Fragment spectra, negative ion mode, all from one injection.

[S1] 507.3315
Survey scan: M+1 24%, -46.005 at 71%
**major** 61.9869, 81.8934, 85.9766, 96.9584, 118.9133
Ion formula probably C29H47O7-. Another ion of the same compound would help confirm this. Some main peaks are unassigned, so the spectrum may be mixed. It comes off at 6.8 min. CE 60.

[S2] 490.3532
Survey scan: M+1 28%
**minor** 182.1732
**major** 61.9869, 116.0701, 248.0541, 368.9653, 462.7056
Ion formula probably C29H48NO5-. It comes off at 7.0 min. CE 60.

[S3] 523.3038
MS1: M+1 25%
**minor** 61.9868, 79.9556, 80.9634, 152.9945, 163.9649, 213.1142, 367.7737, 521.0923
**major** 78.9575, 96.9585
Ion formula probably C25H48O9P-. This scan alone may not settle the call. Some main peaks are unassigned, so the spectrum may be mixed. It comes off at 7.2 min. CE 60.

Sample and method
Sample origin: Rattus norvegicus
Acquired on: Thermo Q Exactive Orbitrap
This injection: material: feces; time: 2 weeks; dose: 100 mg/kg body weight; health: CCl4-induced liver fibrosis; treatment: 40% CCl4 + corn oil(Two times each week); sample source: Sily
Data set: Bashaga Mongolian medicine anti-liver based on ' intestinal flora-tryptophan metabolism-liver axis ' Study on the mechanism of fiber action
